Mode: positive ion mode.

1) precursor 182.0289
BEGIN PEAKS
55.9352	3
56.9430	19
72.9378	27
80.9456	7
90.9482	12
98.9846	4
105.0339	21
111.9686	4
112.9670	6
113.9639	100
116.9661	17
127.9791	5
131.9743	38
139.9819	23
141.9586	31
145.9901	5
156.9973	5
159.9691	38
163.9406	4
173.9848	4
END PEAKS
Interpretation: Reads as inorganic or metal-containing ion. Estimated probability 0.80. Eluted at 187 s.

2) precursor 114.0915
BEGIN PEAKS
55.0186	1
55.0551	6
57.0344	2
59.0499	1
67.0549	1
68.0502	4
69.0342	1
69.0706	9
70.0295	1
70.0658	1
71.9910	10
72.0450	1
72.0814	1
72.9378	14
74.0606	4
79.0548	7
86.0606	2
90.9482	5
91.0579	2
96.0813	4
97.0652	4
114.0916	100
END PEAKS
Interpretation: Composition C6H12NO+; not identified further. Estimated probability 1.00. Eluted at 75 s.
Annotated peaks: m/z 55.0186 C3H3O+ loss of C3H9N; m/z 55.0551 C4H7+ loss of C2H5NO; m/z 57.0344 C3H5O+ loss of C3H7N; m/z 59.0499 C3H7O+ loss of C3H5N; m/z 67.0549 C5H7+ loss of CH5NO; m/z 68.0502 C4H6N+ loss of C2H6O; m/z 69.0342 C4H5O+ loss of C2H7N; m/z 69.0706 C5H9+ loss of CH3NO; m/z 70.0295 C3H4NO+ loss of C3H8; m/z 70.0658 C4H8N+ loss of C2H4O; m/z 72.0450 C3H6NO+ loss of C3H6; m/z 72.0814 C4H10N+ loss of C2H2O; m/z 74.0606 C3H8NO+ loss of C3H4; m/z 79.0548 C6H7+ loss of H2O + NH3; m/z 86.0606 C4H8NO+ loss of C2H4; m/z 96.0813 C6H10N+ loss of H2O; m/z 97.0652 C6H9O+ loss of NH3; m/z 114.0916 C6H12NO+ precursor

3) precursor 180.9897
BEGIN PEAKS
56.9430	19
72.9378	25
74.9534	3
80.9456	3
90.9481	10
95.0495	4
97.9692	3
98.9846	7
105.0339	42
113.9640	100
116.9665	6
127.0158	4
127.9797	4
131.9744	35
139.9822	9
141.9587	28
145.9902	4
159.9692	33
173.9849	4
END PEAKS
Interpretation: Reads as inorganic or metal-containing ion. Estimated probability 0.80. Eluted at 174 s.

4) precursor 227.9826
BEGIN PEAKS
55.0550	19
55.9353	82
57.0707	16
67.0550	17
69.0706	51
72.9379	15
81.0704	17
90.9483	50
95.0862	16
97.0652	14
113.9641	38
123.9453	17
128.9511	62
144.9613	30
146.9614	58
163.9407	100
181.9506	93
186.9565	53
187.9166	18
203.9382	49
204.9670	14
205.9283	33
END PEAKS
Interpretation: Reads as inorganic or metal-containing ion. Estimated probability 0.80. Eluted at 26 s.

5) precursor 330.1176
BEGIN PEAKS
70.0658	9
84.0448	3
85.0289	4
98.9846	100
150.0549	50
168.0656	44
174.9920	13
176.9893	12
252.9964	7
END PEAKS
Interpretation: Likely formula C14H19NO8 ([M+H]+, ion C14H20NO8+). Much of the strong signal is not assigned to this ion. Eluted at 55 s.

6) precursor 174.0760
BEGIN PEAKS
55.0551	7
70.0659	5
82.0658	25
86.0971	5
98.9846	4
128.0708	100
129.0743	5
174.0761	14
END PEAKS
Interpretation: Likely formula C7H11NO4 ([M+H]+, ion C7H12NO4+). Likely class: Carboxylic acids and derivatives. Estimated probability 0.83. Eluted at 75 s.
Annotated peaks: m/z 55.0551 C4H7+; m/z 70.0659 C4H8N+; m/z 82.0658 C5H8N+ loss of C2H4O4; m/z 86.0971 C5H12N+ loss of C2O4; m/z 128.0708 C6H10NO2+ loss of CH2O2; m/z 174.0761 C7H12NO4+ precursor
Possible structures for C7H11NO4 [M+H]+ (probability): 7% ACPD, NC1(C(=O)O)CCC(C(=O)O)C1; 3% 3-methylpyrrolidine-2,5-dicarboxylic acid, CC1CC(C(=O)O)NC1C(=O)O; 3% CC1(C(=O)O)CCC(C(=O)O)N1 (in silico); 87% something else

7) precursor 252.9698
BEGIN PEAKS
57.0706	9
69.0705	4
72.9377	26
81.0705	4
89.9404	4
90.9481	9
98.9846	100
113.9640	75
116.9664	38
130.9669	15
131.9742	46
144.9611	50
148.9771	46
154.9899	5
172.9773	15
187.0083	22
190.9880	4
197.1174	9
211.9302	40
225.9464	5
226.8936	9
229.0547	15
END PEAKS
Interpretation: Reads as inorganic or metal-containing ion. Estimated probability 0.80. Eluted at 130 s.

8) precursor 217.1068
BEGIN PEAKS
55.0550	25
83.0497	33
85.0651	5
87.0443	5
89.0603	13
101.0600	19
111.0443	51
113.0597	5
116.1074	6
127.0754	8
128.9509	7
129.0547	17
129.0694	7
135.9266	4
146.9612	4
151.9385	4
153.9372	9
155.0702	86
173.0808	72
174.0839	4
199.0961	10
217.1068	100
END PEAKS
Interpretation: Tentatively Lactone G (AA-DEG), O=C1CCCCC(=O)OCCOCCO1 (C10H16O5, [M+H]+). Estimated probability 0.61. Eluted at 83 s.
Annotated peaks: m/z 55.0550 C4H7+; m/z 83.0497 C5H7O+; m/z 85.0651 C5H9O+; m/z 87.0443 C4H7O2+; m/z 89.0603 C4H9O2+; m/z 101.0600 C5H9O2+; m/z 111.0443 C6H7O2+; m/z 113.0597 C6H9O2+; m/z 127.0754 C7H11O2+ loss of C3H6O3; m/z 129.0547 C6H9O3+ loss of C4H8O2; m/z 155.0702 C8H11O3+ loss of C2H6O2; m/z 173.0808 C8H13O4+ loss of C2H4O; m/z 199.0961 C10H15O4+ loss of H2O; m/z 217.1068 C10H17O5+ precursor
Possible structures for C10H16O5 [M+H]+ (probability): 61% Lactone G (AA-DEG), O=C1CCCCC(=O)OCCOCCO1; 39% something else

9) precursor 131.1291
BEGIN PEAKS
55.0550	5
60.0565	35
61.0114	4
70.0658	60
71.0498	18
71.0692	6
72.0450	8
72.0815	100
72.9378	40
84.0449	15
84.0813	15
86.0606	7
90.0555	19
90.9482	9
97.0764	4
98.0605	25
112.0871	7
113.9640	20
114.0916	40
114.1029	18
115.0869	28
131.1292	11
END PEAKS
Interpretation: Tentatively Agmatine, N=C(N)NCCCCN (C5H14N4, [M+H]+). Eluted at 45 s.

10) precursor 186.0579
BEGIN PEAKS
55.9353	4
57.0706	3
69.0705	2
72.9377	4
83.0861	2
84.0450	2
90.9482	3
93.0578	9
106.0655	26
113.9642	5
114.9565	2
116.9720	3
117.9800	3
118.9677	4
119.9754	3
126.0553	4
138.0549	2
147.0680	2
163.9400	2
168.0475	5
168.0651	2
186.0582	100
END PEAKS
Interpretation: Likely formula C8H11NO2S ([M+H]+, ion C8H12NO2S+). Estimated probability 0.80. Eluted at 91 s.
Annotated peaks: m/z 57.0706 C4H9+; m/z 69.0705 C5H9+; m/z 83.0861 C6H11+; m/z 84.0450 C4H6NO+; m/z 93.0578 C6H7N+•; m/z 106.0655 C7H8N+ loss of CH4O2S; m/z 113.9642 C3NO2S+ loss of C5H12; m/z 126.0553 C6H8NO2+ loss of C2H4S; m/z 138.0549 C7H8NO2+ loss of CH4S; m/z 168.0475 C8H10NOS+ loss of H2O; m/z 186.0582 C8H12NO2S+ precursor

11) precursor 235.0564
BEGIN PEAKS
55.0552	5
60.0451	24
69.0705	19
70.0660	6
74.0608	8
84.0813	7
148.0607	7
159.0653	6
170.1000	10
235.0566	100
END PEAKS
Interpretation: Low-mass fragments fit 148.0607 C5H10NO4+, 69.0705 C5H9+. No formula scored well. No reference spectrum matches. Eluted at 45 s.

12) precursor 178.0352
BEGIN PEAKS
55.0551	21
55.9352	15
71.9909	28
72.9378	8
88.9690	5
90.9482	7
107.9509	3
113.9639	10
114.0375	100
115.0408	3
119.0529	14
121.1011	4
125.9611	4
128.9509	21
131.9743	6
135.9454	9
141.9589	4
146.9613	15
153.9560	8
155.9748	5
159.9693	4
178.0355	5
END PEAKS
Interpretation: Likely sulforaphane, C[S+]([O-])CCCCN=C=S (C6H11NOS2, [M+H]+). Estimated probability 0.75. Eluted at 142 s.
Annotated peaks: m/z 55.0551 C4H7+; m/z 71.9909 C2H2NS+; m/z 114.0375 C5H8NS+ loss of CH4OS; m/z 119.0529 C5H11OS+ loss of CHNS; m/z 178.0355 C6H12NOS2+ precursor
Possible structures for C6H11NOS2 [M+H]+ (probability): 75% sulforaphane, C[S+]([O-])CCCCN=C=S; 25% something else

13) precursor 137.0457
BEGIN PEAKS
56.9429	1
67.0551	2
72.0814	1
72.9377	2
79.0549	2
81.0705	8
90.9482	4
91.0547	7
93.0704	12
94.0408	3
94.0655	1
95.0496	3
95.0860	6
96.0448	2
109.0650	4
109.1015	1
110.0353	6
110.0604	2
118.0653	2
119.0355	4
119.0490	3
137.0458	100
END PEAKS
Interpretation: Composition C5H5N4O+; not identified further. Eluted at 67 s.

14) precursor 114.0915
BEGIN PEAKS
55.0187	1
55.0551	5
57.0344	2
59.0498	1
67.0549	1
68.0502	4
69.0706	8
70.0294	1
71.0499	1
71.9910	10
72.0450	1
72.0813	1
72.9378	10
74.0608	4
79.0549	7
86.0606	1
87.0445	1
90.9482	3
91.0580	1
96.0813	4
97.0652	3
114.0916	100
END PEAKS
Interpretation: Tentatively Caprolactam, OC1=NCCCCC1 (C6H11NO, [M+H]+). Estimated probability 0.64. Eluted at 97 s.
Annotated peaks: m/z 55.0187 C3H3O+ loss of C3H9N; m/z 55.0551 C4H7+ loss of C2H5NO; m/z 57.0344 C3H5O+ loss of C3H7N; m/z 59.0498 C3H7O+ loss of C3H5N; m/z 67.0549 C5H7+ loss of CH5NO; m/z 68.0502 C4H6N+ loss of C2H6O; m/z 69.0706 C5H9+ loss of CH3NO; m/z 70.0294 C3H4NO+ loss of C3H8; m/z 71.0499 C4H7O+ loss of C2H5N; m/z 72.0450 C3H6NO+ loss of C3H6; m/z 72.0813 C4H10N+ loss of C2H2O; m/z 74.0608 C3H8NO+ loss of C3H4; m/z 79.0549 C6H7+ loss of H2O + NH3; m/z 86.0606 C4H8NO+ loss of C2H4; m/z 96.0813 C6H10N+ loss of H2O; m/z 97.0652 C6H9O+ loss of NH3; m/z 114.0916 C6H12NO+ precursor
Possible structures (probability): 64% Caprolactam, OC1=NCCCCC1 as [M+H]+; 4% Aminocaproic acid, NCCCCCC(=O)O as [M+H-H2O]+; 32% something else

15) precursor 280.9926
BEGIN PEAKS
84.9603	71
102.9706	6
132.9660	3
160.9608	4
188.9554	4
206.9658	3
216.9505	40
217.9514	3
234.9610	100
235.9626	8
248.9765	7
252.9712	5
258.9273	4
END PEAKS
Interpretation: Reads as inorganic or metal-containing ion. Estimated probability 0.80. Eluted at 37 s.

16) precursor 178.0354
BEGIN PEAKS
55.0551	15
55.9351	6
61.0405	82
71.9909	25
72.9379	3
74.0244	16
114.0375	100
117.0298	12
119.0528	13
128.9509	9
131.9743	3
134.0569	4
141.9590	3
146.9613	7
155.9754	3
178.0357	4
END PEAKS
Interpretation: Tentatively sulforaphane, C[S+]([O-])CCCCN=C=S (C6H11NOS2, [M+H]+). Likely class: Sulfoxides. Estimated probability 0.67. Eluted at 63 s.
Annotated peaks: m/z 55.0551 C4H7+; m/z 71.9909 C2H2NS+; m/z 114.0375 C5H8NS+ loss of CH4OS; m/z 119.0528 C5H11OS+ loss of CHNS; m/z 178.0357 C6H12NOS2+ precursor
Possible structures for C6H11NOS2 [M+H]+ (probability): 67% sulforaphane, C[S+]([O-])CCCCN=C=S; 33% something else

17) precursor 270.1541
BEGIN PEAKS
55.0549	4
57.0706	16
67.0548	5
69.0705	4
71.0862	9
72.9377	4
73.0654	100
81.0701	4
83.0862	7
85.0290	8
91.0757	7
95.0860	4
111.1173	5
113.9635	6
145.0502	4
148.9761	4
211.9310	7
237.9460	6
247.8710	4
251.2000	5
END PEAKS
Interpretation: Tentative formulas, best first: C10H24NO7+ (score 0.52, explains 64%). If right, neutral C10H20O7, [M+NH4]+. If C10H24NO7+: fragments: 145.0502 C6H9O4+, 111.1173 C8H15+, 95.0860 C7H11+, 91.0757 C4H11O2+, 85.0290 C4H5O2+, 83.0862 C6H11+, 73.0654 C4H9O+, 71.0862 C5H11+, 67.0548 C5H7+, 57.0706 C4H9+. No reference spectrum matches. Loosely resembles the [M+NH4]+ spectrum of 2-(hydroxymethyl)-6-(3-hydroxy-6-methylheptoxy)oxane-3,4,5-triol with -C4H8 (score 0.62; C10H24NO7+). Eluted at 160 s.

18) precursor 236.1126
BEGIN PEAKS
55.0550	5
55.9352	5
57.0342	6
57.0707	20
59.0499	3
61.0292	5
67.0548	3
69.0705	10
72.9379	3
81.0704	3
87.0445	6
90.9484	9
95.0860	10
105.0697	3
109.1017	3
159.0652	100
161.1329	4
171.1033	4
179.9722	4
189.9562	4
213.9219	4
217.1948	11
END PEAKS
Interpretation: Best ion formula, uncertain: C9H18NO6+. Estimated probability 0.84. Eluted at 63 s.
Annotated peaks: m/z 55.0550 C4H7+; m/z 57.0342 C3H5O+; m/z 57.0707 C4H9+; m/z 61.0292 C2H5O2+; m/z 69.0705 C5H9+; m/z 87.0445 C4H7O2+; m/z 95.0860 C7H11+; m/z 159.0652 C7H11O4+ loss of C2H7NO2
Possible structures for C9H14O6 [M+NH4]+ (probability): 30% triacetin, CC(=O)OCC(COC(C)=O)OC(C)=O; 70% something else

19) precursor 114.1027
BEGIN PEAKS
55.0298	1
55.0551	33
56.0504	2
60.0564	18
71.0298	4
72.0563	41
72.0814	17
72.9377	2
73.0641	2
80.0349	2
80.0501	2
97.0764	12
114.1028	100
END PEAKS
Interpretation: Likely formula C5H11N3 ([M+H]+, ion C5H12N3+). Estimated probability 0.83. Eluted at 35 s.
Annotated peaks: m/z 55.0551 C4H7+ loss of CH5N3; m/z 56.0504 C3H6N+ loss of C2H6N2; m/z 72.0814 C4H10N+ loss of CH2N2; m/z 97.0764 C5H9N2+ loss of NH3; m/z 114.1028 C5H12N3+ precursor
Possible structures for C5H11N3 [M+H]+ (probability): 42% 2-but-3-enylguanidine, C=CCCN=C(N)N; 58% something else

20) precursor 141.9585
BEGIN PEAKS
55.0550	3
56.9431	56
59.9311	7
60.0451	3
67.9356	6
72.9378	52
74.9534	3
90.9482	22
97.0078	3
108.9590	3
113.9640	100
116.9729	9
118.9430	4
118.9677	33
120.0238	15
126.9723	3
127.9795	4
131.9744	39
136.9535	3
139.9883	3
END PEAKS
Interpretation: Reads as inorganic or metal-containing ion. Estimated probability 0.80. Eluted at 2 s.

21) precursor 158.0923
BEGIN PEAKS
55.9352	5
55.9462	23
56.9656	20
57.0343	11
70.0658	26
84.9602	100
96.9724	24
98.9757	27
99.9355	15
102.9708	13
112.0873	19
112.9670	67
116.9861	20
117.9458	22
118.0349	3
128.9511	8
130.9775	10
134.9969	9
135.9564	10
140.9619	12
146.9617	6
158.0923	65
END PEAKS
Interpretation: Composition C6H12N3O2+; not identified further. A better scan would help confirm this. Much of the strong signal is not assigned to this ion. Eluted at 39 s.

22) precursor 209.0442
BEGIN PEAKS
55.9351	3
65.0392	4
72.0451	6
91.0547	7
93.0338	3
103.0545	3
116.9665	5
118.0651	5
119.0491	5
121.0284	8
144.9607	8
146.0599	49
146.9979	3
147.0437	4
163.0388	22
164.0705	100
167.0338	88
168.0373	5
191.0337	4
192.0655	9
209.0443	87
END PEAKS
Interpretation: Composition C10H9O5+; not identified further. Eluted at 160 s.

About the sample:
This injection: run type: pooled QC
Project: MetaboLights MTBLS1550 - GNPS Metabolomics analysis identifies metabolites associated with systemic acquired resistance in Arabidopsis
MassIVE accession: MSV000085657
